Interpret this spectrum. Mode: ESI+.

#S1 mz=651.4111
{97.066, 7.7} [C6H9O+]
{111.043, 10.3} [C6H7O2+]
{123.051, 5.0}
{129.053, 5.0} [C6H9O3+]
{135.117, 20.6} [C10H15+]
{153.059, 9.6}
{153.128, 100.0} [C10H17O+]
{154.142, 4.1}
{157.052, 6.7}
{163.065, 5.5}
{171.139, 96.5} [C10H19O2+]
{172.139, 7.7}
{175.066, 4.1}
{189.144, 8.2}
{201.073, 8.3}
{214.074, 4.7}
{239.101, 7.3}
{257.108, 4.1}
{275.121, 4.6}
{315.165, 3.9}
{330.197, 5.9}
{581.793, 5.2}
Result: Ion formula probably C36H59O10+. A better scan would help confirm this. Estimated probability 0.66. Observed at 4.7 min.

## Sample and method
Sample origin: Pseudomonas aeruginosa
Instrument: microTOF LC
Strain: PA14
Extract: ethyl acetate/methanol
Genotype: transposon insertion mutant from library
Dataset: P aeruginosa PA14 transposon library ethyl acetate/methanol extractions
Tags: proteomics
